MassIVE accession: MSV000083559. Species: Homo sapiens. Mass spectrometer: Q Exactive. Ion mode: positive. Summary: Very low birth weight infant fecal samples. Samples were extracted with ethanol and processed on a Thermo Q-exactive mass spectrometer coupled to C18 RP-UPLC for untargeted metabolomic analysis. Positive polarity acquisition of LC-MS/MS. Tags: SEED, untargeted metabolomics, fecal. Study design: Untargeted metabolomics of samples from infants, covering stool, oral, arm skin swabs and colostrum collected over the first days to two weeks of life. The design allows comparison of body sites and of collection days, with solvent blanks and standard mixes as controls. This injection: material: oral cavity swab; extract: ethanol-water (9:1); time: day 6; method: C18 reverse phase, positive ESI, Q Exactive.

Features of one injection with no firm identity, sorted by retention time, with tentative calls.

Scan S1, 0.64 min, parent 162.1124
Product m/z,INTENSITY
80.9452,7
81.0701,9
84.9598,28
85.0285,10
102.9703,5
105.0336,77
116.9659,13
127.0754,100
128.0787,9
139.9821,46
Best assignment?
C7H16NO3+; most likely C7H12O3 as [M+NH4]+. No structure assigned. Some main peaks are unassigned, so the spectrum may be mixed.

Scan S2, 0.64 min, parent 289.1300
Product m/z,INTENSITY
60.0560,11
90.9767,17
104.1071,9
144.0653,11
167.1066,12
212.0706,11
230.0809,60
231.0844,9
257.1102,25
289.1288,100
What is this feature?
C14H17N4O3+; most likely C14H16N4O3 as [M+H]+. No structure assigned. A better scan would help confirm this.
Ranked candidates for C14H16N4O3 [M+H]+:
Piromidic acid, CCn1cc(C(=O)O)c(=O)c2cnc(N3CCCC3)nc21 0.25
none of these 0.75
Fragment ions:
144.0653: C6H10NO3+
167.1066: C10H15O2+
212.0706: C13H10NO2+ (CH7N3O lost)
230.0809: C13H12NO3+ (CH5N3 lost)
289.1288: precursor

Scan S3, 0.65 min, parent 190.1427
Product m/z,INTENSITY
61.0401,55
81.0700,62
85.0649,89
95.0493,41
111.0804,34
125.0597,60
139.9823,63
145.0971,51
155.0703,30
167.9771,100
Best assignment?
C9H20NO3+; most likely C9H16O3 as [M+NH4]+. No structure assigned.
Fragment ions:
81.0700: C6H9+
85.0649: C5H9O+
95.0493: C6H7O+ (C3H13NO2 lost)
111.0804: C7H11O+ (C2H9NO2 lost)

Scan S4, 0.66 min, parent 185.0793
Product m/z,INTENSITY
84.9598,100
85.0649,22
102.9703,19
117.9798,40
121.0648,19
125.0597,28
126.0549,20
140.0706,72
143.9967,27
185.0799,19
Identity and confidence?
The ion is C9H13O4+. A better scan would help confirm this. Some main peaks are unassigned, so the spectrum may be mixed.

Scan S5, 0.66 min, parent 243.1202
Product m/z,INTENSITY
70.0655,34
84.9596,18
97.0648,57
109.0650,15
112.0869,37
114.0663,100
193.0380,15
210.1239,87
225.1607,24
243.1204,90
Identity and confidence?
Fragments with one fitting formula: 70.0655 C4H8N+.

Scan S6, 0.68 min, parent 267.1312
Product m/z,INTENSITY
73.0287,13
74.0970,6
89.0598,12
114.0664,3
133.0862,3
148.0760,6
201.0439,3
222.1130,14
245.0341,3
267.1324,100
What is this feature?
The ion is C11H20N2NaO4+. Another ion of the same compound would help confirm this.
Fragment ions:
73.0287: C3H5O2+
74.0970: C4H12N+
89.0598: C4H9O2+
133.0862: C6H13O3+
148.0760: C9H10NO+
267.1324: precursor

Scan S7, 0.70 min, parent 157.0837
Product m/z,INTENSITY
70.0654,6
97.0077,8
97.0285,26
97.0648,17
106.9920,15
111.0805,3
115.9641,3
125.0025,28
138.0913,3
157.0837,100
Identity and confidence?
No confident match or formula.

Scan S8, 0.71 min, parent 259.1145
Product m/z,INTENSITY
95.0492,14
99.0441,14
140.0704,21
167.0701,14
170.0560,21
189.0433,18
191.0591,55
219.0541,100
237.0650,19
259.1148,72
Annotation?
Tentative composition C10H20NaO6+. Another ion of the same compound would help confirm this. Some main peaks are unassigned, so the spectrum may be mixed.

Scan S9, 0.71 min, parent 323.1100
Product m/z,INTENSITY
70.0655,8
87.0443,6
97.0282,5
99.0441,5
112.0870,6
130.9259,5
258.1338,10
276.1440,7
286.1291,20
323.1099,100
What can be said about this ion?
Fragments with one fitting formula: 87.0443 C4H7O2+, 70.0655 C4H8N+.

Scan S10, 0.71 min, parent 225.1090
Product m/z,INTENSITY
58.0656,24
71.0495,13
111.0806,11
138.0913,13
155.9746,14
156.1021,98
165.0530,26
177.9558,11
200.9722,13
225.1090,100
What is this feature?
Tentative composition C10H18NaO4+. A better scan would help confirm this.

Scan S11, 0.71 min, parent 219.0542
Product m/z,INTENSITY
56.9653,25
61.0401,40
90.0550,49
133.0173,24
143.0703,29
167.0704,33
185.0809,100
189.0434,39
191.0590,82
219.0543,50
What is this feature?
Probably not a sample metabolite as such: calcium adduct ion, CaC7H15O5+. A better scan would help confirm this.

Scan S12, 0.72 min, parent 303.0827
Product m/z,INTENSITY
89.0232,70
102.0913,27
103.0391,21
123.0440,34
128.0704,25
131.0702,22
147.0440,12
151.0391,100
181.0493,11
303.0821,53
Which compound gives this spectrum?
Tentative composition C14H16NaO6+. Another ion of the same compound would help confirm this.
Fragment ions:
89.0232: C3H5O3+
103.0391: C4H7O3+
123.0440: C7H7O2+
131.0702: C6H11O3+
147.0440: C9H7O2+
151.0391: C8H7O3+
181.0493: C9H9O4+
303.0821: precursor

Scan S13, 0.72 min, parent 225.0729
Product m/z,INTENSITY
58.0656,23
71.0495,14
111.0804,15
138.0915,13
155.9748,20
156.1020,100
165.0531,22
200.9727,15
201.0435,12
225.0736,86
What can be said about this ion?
Tentative composition C9H14NaO5+. A better scan would help confirm this.

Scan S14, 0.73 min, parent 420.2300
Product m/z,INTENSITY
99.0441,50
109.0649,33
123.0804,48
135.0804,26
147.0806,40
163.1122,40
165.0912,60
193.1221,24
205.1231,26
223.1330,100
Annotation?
Ranked ion formulas (unconfirmed): C23H35NO4P+ (score 0.19, explains 96%).

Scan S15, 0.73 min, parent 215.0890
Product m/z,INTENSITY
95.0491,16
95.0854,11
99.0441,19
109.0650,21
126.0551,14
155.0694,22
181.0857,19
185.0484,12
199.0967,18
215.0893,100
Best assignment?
Tentative composition C8H16NaO5+. This spectrum alone may not be enough to confirm it.

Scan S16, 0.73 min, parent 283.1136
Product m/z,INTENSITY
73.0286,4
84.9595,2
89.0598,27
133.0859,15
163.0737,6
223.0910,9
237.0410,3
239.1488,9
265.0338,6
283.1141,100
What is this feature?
Tentative composition C12H20NaO6+.
Fragment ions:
73.0286: C3H5O2+
89.0598: C4H9O2+
133.0859: C6H13O3+
163.0737: C8H12NaO2+
283.1141: precursor

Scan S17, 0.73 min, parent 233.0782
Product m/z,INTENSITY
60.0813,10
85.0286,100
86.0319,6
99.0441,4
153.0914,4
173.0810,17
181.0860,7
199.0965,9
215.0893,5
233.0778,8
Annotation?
Tentative composition C11H14NaO4+. This spectrum alone may not be enough to confirm it.
Fragment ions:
85.0286: C4H5O2+
99.0441: C5H7O2+
153.0914: C9H13O2+ (C2HNaO2 lost)
173.0810: C8H13O4+ (C3HNa lost)
181.0860: C10H13O3+ (CHNaO lost)
233.0778: precursor

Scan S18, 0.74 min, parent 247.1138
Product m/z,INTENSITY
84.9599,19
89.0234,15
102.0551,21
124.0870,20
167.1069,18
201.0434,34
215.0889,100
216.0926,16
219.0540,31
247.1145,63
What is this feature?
Tentative composition C9H20NaO6+. A better scan would help confirm this.

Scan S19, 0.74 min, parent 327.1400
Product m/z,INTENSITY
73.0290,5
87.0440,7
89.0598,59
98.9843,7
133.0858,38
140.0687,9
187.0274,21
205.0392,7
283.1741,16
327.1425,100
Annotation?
Tentative composition C14H24NaO7+. This spectrum alone may not be enough to confirm it.
Fragment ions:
73.0290: C3H5O2+
87.0440: C4H7O2+
89.0598: C4H9O2+
133.0858: C6H13O3+
327.1425: precursor

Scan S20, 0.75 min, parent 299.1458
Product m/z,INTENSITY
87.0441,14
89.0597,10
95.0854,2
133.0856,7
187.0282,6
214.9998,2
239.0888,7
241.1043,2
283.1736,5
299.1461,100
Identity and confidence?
Tentative composition C13H24NaO6+. A better scan would help confirm this.
Fragment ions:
87.0441: C4H7O2+
89.0597: C4H9O2+
95.0854: C7H11+
133.0856: C6H13O3+
239.0888: C10H16NaO5+ (C3H8O lost)
241.1043: C10H18NaO5+ (C3H6O lost)
299.1461: precursor

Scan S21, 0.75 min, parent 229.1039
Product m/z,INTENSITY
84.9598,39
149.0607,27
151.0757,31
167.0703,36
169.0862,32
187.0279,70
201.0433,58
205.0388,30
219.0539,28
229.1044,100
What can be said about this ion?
Tentative composition C9H18NaO5+.

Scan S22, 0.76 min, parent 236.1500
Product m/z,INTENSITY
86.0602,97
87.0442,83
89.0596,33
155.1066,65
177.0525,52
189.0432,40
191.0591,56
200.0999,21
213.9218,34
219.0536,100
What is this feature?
Tentative composition C10H22NO5+.

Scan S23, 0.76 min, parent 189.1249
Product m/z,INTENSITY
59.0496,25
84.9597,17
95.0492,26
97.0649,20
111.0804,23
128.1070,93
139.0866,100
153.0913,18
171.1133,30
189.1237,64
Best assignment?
C8H17N2O3+; most likely C8H16N2O3 as [M+H]+. No structure assigned. A better scan would help confirm this.
Ranked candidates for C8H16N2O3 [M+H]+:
Gly-Leu, CC(C)CC(NC(=O)CN)C(=O)O 0.33
none of these 0.67
Fragment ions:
59.0496: C3H7O+
95.0492: C6H7O+ (C2H10N2O2 lost)
97.0649: C6H9O+ (C2H8N2O2 lost)
111.0804: C7H11O+ (CH6N2O2 lost)
128.1070: C7H14NO+ (CH3NO2 lost)
139.0866: C7H11N2O+ (CH6O2 lost)
171.1133: C8H15N2O2+ (H2O lost)
189.1237: precursor

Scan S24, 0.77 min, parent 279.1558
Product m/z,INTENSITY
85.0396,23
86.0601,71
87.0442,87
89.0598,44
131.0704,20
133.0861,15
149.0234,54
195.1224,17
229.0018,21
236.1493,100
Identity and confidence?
Mass differences fit HNCO to 236.1493. Fragments with one fitting formula: 89.0598 C4H9O2+, 87.0442 C4H7O2+, 86.0601 C4H8NO+, 85.0396 C3H5N2O+. Ranked ion formulas (unconfirmed): C11H23N2O6+ (score 0.17, explains 77%).

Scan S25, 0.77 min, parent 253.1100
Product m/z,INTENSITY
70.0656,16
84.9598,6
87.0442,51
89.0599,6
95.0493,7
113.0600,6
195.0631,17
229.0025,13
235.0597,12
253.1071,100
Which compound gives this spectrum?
Fragments with one fitting formula: 89.0599 C4H9O2+, 87.0442 C4H7O2+, 70.0656 C4H8N+.

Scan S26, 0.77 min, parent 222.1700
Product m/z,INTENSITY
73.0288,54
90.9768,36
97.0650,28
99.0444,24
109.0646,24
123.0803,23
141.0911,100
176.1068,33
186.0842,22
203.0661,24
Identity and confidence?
Tentative composition C10H24NO4+.
Fragment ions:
73.0288: C3H5O2+
97.0650: C6H9O+
99.0444: C5H7O2+
109.0646: C7H9O+
123.0803: C8H11O+ (C2H13NO3 lost)
141.0911: C8H13O2+ (C2H11NO2 lost)

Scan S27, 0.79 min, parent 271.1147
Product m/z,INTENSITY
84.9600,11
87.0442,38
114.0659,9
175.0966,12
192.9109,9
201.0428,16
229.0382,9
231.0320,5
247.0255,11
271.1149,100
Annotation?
Tentative composition C11H20NaO6+.

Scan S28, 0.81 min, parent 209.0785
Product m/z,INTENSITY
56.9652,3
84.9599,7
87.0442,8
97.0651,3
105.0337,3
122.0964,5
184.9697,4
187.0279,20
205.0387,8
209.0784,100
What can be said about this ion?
Tentative composition C9H14NaO4+. Another ion of the same compound would help confirm this.

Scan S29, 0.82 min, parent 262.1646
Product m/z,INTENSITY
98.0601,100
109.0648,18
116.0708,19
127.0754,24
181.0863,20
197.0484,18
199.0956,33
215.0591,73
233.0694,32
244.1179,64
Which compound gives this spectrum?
Tentative composition C12H24NO5+.
Fragment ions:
98.0601: C5H8NO+
109.0648: C7H9O+
116.0708: C5H10NO2+
127.0754: C7H11O2+
181.0863: C10H13O3+ (C2H11NO2 lost)
199.0956: C10H15O4+ (C2H9NO lost)

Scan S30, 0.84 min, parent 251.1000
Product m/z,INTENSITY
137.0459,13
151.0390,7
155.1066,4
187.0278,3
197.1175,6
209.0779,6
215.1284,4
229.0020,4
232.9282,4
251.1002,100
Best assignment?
Tentative composition C10H16N2NaO4+. Another ion of the same compound would help confirm this.
Fragment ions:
151.0390: C8H7O3+
155.1066: C9H15O2+ (CHN2NaO2 lost)
209.0779: C9H14NaO4+ (CH2N2 lost)
251.1002: precursor

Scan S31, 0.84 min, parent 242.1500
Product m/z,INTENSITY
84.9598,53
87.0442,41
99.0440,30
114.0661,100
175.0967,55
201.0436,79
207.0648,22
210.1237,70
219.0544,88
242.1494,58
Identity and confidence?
Mass differences fit CH4O to 210.1237. Fragments with one fitting formula: 87.0442 C4H7O2+.

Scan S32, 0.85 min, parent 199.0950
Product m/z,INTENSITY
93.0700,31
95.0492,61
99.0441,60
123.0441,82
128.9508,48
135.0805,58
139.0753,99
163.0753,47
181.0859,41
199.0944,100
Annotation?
Fragments with one fitting formula: 93.0700 C7H9+.

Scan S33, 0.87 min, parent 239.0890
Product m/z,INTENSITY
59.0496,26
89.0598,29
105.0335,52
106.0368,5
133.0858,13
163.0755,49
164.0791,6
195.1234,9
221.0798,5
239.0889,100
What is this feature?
Tentative composition C10H16NaO5+. A better scan would help confirm this.
Fragment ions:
59.0496: C3H7O+
89.0598: C4H9O2+
105.0335: C7H5O+
133.0858: C6H13O3+
163.0755: C10H11O2+ (H5NaO3 lost)
221.0798: C10H14NaO4+ (H2O lost)
239.0889: precursor

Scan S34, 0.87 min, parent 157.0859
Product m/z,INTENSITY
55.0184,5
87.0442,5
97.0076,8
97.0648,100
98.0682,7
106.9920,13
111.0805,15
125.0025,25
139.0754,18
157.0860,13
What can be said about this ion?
C8H13O3+; most likely C8H12O3 as [M+H]+. No structure assigned.
Ranked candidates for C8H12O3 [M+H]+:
6-(2-oxopropyl)oxan-2-one, CC(=O)CC1CCCC(=O)O1 0.14
5-butanoyloxolan-2-one, CCCC(=O)C1CCC(=O)O1 0.08
3-(3-oxobutyl)oxolan-2-one, CC(=O)CCC1CCOC1=O 0.04
none of these 0.74
Fragment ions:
55.0184: C3H3O+
87.0442: C4H7O2+ (C4H6O lost)
97.0648: C6H9O+ (C2H4O2 lost)
111.0805: C7H11O+ (CH2O2 lost)
139.0754: C8H11O2+ (H2O lost)
157.0860: precursor
